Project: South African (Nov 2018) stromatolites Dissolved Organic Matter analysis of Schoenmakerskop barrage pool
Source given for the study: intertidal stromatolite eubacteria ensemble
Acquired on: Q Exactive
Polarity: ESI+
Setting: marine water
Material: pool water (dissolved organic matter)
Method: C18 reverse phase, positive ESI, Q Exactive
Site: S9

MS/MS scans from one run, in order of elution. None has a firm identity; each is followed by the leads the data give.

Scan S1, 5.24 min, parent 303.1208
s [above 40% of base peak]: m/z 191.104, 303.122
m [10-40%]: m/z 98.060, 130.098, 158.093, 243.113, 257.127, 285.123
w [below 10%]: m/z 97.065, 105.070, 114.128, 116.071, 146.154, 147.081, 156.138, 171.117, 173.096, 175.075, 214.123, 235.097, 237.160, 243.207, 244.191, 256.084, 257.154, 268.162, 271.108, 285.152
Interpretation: Ion formula C15H20NaO5+; adduct and structure open. Another ion of the same compound would help confirm this.

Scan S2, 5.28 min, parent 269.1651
s [above 40% of base peak]: m/z 252.139 [C17H18NO+ (loss of NH3)]
m [10-40%]: m/z 105.070 [C8H9+ (*CCc1ccccc1)], 148.076 [C9H10NO+ (loss of C8H11N)]
w [below 10%]: m/z 107.086, 122.097 [C8H12N+ (loss of C9H9NO)], 130.065, 131.049, 149.096, 191.107, 205.123, 233.117, 251.128, 269.165 [C17H21N2O+ (precursor)]
Interpretation: Likely 2-(2-aminoethyl)-N-(2-phenylethyl)benzamide, NCCc1ccccc1C(=O)NCCc1ccccc1 (C17H20N2O, [M+H]+). Likely class: Benzene and substituted derivatives.
Candidates for C17H20N2O [M+H]+, with the chance of each: 74% 2-(2-aminoethyl)-N-(2-phenylethyl)benzamide, NCCc1ccccc1C(=O)NCCc1ccccc1; 26% not listed

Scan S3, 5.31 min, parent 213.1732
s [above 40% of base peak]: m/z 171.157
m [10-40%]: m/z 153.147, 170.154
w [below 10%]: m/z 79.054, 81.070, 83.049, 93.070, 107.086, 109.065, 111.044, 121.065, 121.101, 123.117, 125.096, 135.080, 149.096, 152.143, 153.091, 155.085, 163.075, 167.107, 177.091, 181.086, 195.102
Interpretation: Small ions: 170.154 C10H20NO+, 152.143 C10H18N+.

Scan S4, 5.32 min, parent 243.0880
s [above 40% of base peak]: m/z 243.088 [C12H11N4O2+ (precursor)]
m [10-40%]: m/z 172.087 [C10H10N3+ (loss of C2HNO2)], 216.077 [C11H10N3O2+ (loss of HCN)]
w [below 10%]: m/z 95.086, 97.065, 107.086, 109.101, 113.096, 119.086 [C9H11+ (loss of C3N4O2)], 121.101, 123.080, 137.096, 141.091, 147.081 [C10H11O+ (loss of C2N4O)], 147.117, 149.096, 151.075, 155.107, 165.091, 174.103, 179.107, 190.097, 197.117, 198.066 [C11H8N3O+ (loss of CH3NO)], 200.082 [C11H10N3O+ (loss of HNCO)], 207.138, 218.093, 225.148
Interpretation: Likely lumichrome, Cc1cc2nc3[nH]c(=O)[nH]c(=O)c3nc2cc1C or a close isomer (C12H10N4O2, [M+H]+).

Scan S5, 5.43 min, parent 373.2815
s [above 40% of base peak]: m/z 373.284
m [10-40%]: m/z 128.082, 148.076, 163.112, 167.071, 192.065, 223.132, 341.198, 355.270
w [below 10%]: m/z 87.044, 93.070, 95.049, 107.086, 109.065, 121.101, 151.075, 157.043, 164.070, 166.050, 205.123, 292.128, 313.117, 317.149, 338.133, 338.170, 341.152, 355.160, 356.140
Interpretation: Formula candidates: C18H37N4O4+ 0.72. The first would be C18H36N4O4 as [M+H]+. Under C18H37N4O4+: fragment formulas: 355.270 C18H35N4O3+, 205.123 C13H17O2+, 192.065 C10H10NO3+, 167.071 C9H11O3+, 166.050 C8H8NO3+, 164.070 C9H10NO2+, 163.112 C11H15O+, 151.075 C9H11O2+, 148.076 C9H10NO+, 128.082 C5H10N3O+, 121.101 C9H13+, 109.065 C7H9O+, 107.086 C8H11+, 95.049 C6H7O+, 93.070 C7H9+, 87.044 C4H7O2+. Precursor loses H2O to 355.270.

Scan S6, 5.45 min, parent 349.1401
s [above 40% of base peak]: m/z 273.087 [C14H13N2O4+ (loss of C3H8O2)], 291.098 [C14H15N2O5+ (loss of C3H6O)], 306.121 [C15H18N2O5+•], 307.129 [C15H19N2O5+ (loss of C2H2O)]
m [10-40%]: m/z 131.118 [C6H15N2O+], 208.061 [C10H10NO4+ (loss of C7H11NO2)], 245.093 [C13H13N2O3+ (loss of C4H8O3)], 247.109, 260.116 [C14H16N2O3+•], 261.123 [C14H17N2O3+ (loss of C3H4O3)], 289.118 [C15H17N2O4+ (loss of C2H4O2)], 299.103 [C16H15N2O4+ (loss of CH6O2)], 317.113 [C16H17N2O5+ (loss of CH4O)], 331.156
w [below 10%]: m/z 107.086 [C8H11+], 109.065 [C7H9O+], 114.091 [C6H12NO+], 151.075 [C9H11O2+ (loss of C8H10N2O4)], 163.112 [C11H15O+ (loss of C6H6N2O5)], 219.115, 246.099, 255.077 [C14H11N2O3+ (loss of C3H10O3)], 279.134 [C14H19N2O4+ (loss of C3H2O2)], 285.149, 288.110, 313.144, 331.124, 331.192
Interpretation: Ion formula probably C17H21N2O6+.

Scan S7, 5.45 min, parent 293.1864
s [above 40% of base peak]: m/z 86.097 [C5H12N+], 120.081 [C8H10N+ (loss of C8H15NO3)], 180.102 [C10H14NO2+ (loss of C6H11NO)], 232.133 [C14H18NO2+ (loss of C2H7NO)], 275.130
m [10-40%]: m/z 83.049 [C5H7O+], 105.070 [C8H9+ (loss of C8H16N2O3)], 107.086 [C8H11+ (loss of C8H14N2O3)], 109.065 [C7H9O+ (loss of C9H16N2O2)], 119.086 [C9H11+ (loss of C7H14N2O3)], 123.080 [C8H11O+ (loss of C8H14N2O2)], 134.096 [C9H12N+ (loss of C7H13NO3)], 145.101 [C11H13+ (loss of C5H12N2O3)], 159.081 [C11H11O+ (loss of C5H14N2O2)], 159.117 [C12H15+ (loss of C4H10N2O3)], 163.075 [C10H11O2+ (loss of C6H14N2O)], 173.096 [C12H13O+ (loss of C4H12N2O2)], 187.112 [C13H15O+ (loss of C3H10N2O2)], 201.127 [C14H17O+ (loss of C2H8N2O2)], 202.123 [C13H16NO+ (loss of C3H9NO2)], 204.139 [C13H18NO+ (loss of C3H7NO2)], 205.122 [C13H17O2+ (loss of C3H8N2O)], 215.106 [C14H15O2+ (loss of C2H10N2O)], 229.122 [C15H17O2+ (loss of CH8N2O)], 233.114, 247.135, 261.086, 276.124
Interpretation: Ion formula probably C16H25N2O3+. Likely class: Carboxylic acids and derivatives.
Candidates for C16H24N2O3 [M+H]+, with the chance of each: 38% COC(=O)C(Cc1ccccc1)NC(=O)C(N)CC(C)C; 62% not listed

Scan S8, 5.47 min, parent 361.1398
s [above 40% of base peak]: m/z 255.114, 273.124 [C15H17N2O3+ (loss of C3H4O3)], 283.108 [C16H15N2O3+ (loss of C2H6O3)], 301.118 [C16H17N2O4+ (loss of C2H4O2)], 361.135
m [10-40%]: m/z 227.118 [C14H15N2O+ (loss of C4H6O5)], 297.152, 315.130, 315.161, 329.112 [C17H17N2O5+ (loss of CH4O)], 333.143 [C17H21N2O5+ (loss of CO)], 343.126, 343.157
w [below 10%]: m/z 81.070 [C6H9+], 95.049 [C6H7O+], 95.086 [C7H11+], 105.070 [C8H9+], 107.086 [C8H11+], 109.065 [C7H9O+], 119.086 [C9H11+], 133.101 [C10H13+], 145.101 [C11H13+], 178.086 [C10H12NO2+ (loss of C8H9NO4)], 255.139 [C17H19O2+ (loss of CH2N2O4)], 269.153, 297.120, 325.145, 326.132
Interpretation: Likely formula C18H20N2O6 ([M+H]+, ion C18H21N2O6+). This scan alone may not settle the call.
Candidates for C18H20N2O6 [M+H]+, with the chance of each: 8% CC1=C(CCC(=O)O)C(=Cc2[nH]c(C=O)c(C)c2CCC(=O)O)NC1=O (in silico); 3% Cc1c(-c2[nH]c(C=O)c(CCC(=O)O)c2C)[nH]c(C=O)c1CCC(=O)O (in silico); 3% Cc1c(C=O)[nH]c(-c2[nH]c(C=O)c(C)c2CCC(=O)O)c1CCC(=O)O (in silico); 86% not listed

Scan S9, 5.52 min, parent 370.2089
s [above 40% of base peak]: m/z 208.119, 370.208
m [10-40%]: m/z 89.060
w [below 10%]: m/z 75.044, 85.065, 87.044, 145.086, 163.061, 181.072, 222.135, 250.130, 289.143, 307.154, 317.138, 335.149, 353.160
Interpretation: Small ions: 89.060 C4H9O2+.

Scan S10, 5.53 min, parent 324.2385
s [above 40% of base peak]: m/z 115.075 [C6H11O2+], 198.149
m [10-40%]: m/z 97.065 [C6H9O+], 112.076 [C6H10NO+], 117.091 [C6H13O2+], 130.086 [C6H12NO2+ (loss of C9H22O4)], 142.086 [C7H12NO2+ (loss of C8H22O4)], 170.117 [C9H16NO2+ (loss of C6H18O4)], 238.180 [C14H24NO2+ (loss of CH10O4)], 266.211
w [below 10%]: m/z 87.044 [C4H7O2+], 95.086 [C7H11+], 116.071, 124.076 [C7H10NO+], 154.086 [C8H12NO2+ (loss of C7H22O4)], 172.097, 173.117 [C9H17O3+ (loss of C6H17NO3)], 175.133 [C9H19O3+ (loss of C6H15NO3)], 196.133, 243.138, 261.149, 264.124, 271.133, 289.143, 292.119, 306.170, 307.118, 307.154
Interpretation: Ion formula probably C15H34NO6+.

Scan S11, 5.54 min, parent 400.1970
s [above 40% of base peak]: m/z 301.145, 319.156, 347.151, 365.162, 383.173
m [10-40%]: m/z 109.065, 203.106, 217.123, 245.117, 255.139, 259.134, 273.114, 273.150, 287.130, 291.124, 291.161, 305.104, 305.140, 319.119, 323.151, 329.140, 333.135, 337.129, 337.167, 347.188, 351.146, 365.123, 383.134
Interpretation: Ion formula C19H30NO8+; adduct and structure open. This scan alone may not settle the call.

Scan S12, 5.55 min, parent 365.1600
s [above 40% of base peak]: m/z 176.071, 301.117, 301.145, 315.134, 329.139 [C19H21O5+ (loss of 2 H2O)], 333.144, 347.150 [C19H23O6+ (loss of H2O)], 365.160 [C19H25O7+ (precursor)]
m [10-40%]: m/z 109.065 [C7H9O+], 119.086 [C9H11+], 135.080 [C9H11O+], 157.101 [C12H13+], 159.117 [C12H15+], 161.096 [C11H13O+], 173.096 [C12H13O+ (loss of C7H12O6)], 189.091 [C12H13O2+ (loss of C7H12O5)], 199.112 [C14H15O+ (loss of C5H10O6)], 213.128 [C15H17O+ (loss of C4H8O6)], 227.107 [C15H15O2+ (loss of C4H10O5)], 241.122 [C16H17O2+ (loss of C3H8O5)], 255.138 [C17H19O2+ (loss of C2H6O5)], 259.132 [C16H19O3+ (loss of C3H6O4)], 273.150 [C17H21O3+ (loss of C2H4O4)], 283.133 [C18H19O3+ (loss of CH6O4)], 287.128 [C17H19O4+ (loss of C2H6O3)], 319.155 [C18H23O5+ (loss of CH2O2)], 329.175, 347.188
Interpretation: Likely formula C19H24O7 ([M+H]+, ion C19H25O7+).

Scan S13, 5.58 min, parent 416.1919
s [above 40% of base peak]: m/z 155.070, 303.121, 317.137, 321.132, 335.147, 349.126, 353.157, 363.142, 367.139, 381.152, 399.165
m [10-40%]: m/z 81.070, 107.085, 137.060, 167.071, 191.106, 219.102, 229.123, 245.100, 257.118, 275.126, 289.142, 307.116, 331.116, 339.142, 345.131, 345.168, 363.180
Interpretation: Ion formula C19H30NO9+; adduct and structure open. Another ion of the same compound would help confirm this.

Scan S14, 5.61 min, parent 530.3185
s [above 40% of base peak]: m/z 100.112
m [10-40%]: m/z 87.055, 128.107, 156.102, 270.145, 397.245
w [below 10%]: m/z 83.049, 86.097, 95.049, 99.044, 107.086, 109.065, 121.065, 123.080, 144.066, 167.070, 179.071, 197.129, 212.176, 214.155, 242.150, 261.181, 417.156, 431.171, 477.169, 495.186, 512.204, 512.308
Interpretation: Formula candidates: C24H44N5O8+ 0.19. Small ions: 156.102 C8H14NO2+, 128.107 C7H14NO+, 100.112 C6H14N+, 87.055 C3H7N2O+, 86.097 C5H12N+.

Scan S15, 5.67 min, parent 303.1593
s [above 40% of base peak]: m/z 144.077, 247.096 [C14H15O4+ (loss of C4H8)], 285.149 [C18H21O3+ (loss of H2O)], 303.159 [C18H23O4+ (precursor)]
m [10-40%]: m/z 102.055, 151.039 [C8H7O3+ (loss of C10H16O)], 187.075 [C12H11O2+ (loss of C6H12O2)]
w [below 10%]: m/z 81.070 [C6H9+], 83.049, 109.065, 116.082, 119.086, 125.060 [C7H9O2+ (loss of C11H14O2)], 128.143, 133.101, 159.080, 161.096 [C11H13O+ (loss of C7H10O3)], 177.091, 182.154, 205.086 [C12H13O3+ (loss of C6H10O)], 212.164, 217.086 [C13H13O3+ (loss of C5H10O)], 219.101 [C13H15O3+ (loss of C5H8O)], 243.138 [C16H19O2+ (loss of C2H4O2)], 244.191, 257.154, 271.108, 285.121
Interpretation: Ion formula C18H23O4+; adduct and structure open.

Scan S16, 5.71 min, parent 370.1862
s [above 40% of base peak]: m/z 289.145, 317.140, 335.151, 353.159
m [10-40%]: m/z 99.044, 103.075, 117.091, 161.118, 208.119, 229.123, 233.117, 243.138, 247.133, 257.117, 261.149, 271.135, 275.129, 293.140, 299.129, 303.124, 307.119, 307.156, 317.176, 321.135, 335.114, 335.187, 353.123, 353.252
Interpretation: Ion formula C18H28NO7+; adduct and structure open. Another ion of the same compound would help confirm this.

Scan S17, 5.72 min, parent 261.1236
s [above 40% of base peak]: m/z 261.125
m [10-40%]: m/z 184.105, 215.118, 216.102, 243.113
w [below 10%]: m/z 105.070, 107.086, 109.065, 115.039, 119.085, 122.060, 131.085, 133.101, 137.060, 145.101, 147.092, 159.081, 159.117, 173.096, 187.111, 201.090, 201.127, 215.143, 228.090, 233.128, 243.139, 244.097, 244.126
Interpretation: Precursor loses H2O to 243.113, CO to 233.128, CH3NO to 216.102, CH2O2 to 215.118. Small ions: 173.096 C12H13O+, 159.117 C12H15+, 147.092 C9H11N2+, 145.101 C11H13+, 137.060 C8H9O2+, 133.101 C10H13+, 131.085 C10H11+, 122.060 C7H8NO+, 119.085 C9H11+, 115.039 C5H7O3+, 109.065 C7H9O+, 107.086 C8H11+, 105.070 C8H9+.

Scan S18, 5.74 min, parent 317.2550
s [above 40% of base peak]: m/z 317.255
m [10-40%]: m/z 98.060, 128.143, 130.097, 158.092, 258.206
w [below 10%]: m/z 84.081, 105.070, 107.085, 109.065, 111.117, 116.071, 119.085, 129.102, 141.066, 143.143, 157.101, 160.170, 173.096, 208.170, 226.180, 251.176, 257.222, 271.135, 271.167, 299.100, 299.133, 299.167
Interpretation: Formula candidates: C15H33N4O3+ 0.38. Small ions: 160.170 C9H22NO+, 158.092 C6H12N3O2+, 143.143 C9H19O+, 130.097 C5H12N3O+, 129.102 C6H13N2O+, 128.143 C8H18N+, 116.071 C5H10NO2+, 111.117 C8H15+, 109.065 C7H9O+, 107.085 C8H11+, 105.070 C8H9+, 98.060 C5H8NO+, 84.081 C5H10N+.

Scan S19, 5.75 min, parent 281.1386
s [above 40% of base peak]: m/z 85.065 [C5H9O+ (loss of C10H12O4)], 107.086 [C8H11+ (loss of C7H10O5)], 125.096 [C8H13O+ (loss of C7H8O4)], 177.091 [C11H13O2+ (loss of C4H8O3)], 185.081 [C9H13O4+ (loss of C6H8O)], 197.117 [C11H17O3+ (loss of C4H4O2)], 221.117 [C13H17O3+ (loss of C2H4O2)], 263.128 [C15H19O4+ (loss of H2O)], 263.164
m [10-40%]: m/z 83.086 [C6H11+ (loss of C9H10O5)], 111.080 [C7H11O+ (loss of C8H10O4)], 131.085 [C10H11+ (loss of C5H10O5)], 137.023 [C7H5O3+ (loss of C8H16O2)], 139.075 [C8H11O2+ (loss of C7H10O3)], 153.091 [C9H13O2+ (loss of C6H8O3)], 159.080 [C11H11O+ (loss of C4H10O4)], 161.096 [C11H13O+ (loss of C4H8O4)], 167.070 [C9H11O3+ (loss of C6H10O2)], 175.112 [C12H15O+ (loss of C3H6O4)], 179.106 [C11H15O2+ (loss of C4H6O3)], 193.122 [C12H17O2+ (loss of C3H4O3)], 203.106 [C13H15O2+ (loss of C2H6O3)], 205.086 [C12H13O3+ (loss of C3H8O2)], 217.122 [C14H17O2+ (loss of CH2O2 + H2O)], 235.133 [C14H19O3+ (loss of CH2O2)], 245.117 [C15H17O3+ (loss of 2 H2O)], 245.154, 281.138 [C15H21O5+ (precursor)]
Interpretation: Ion formula C15H21O5+; adduct and structure open.
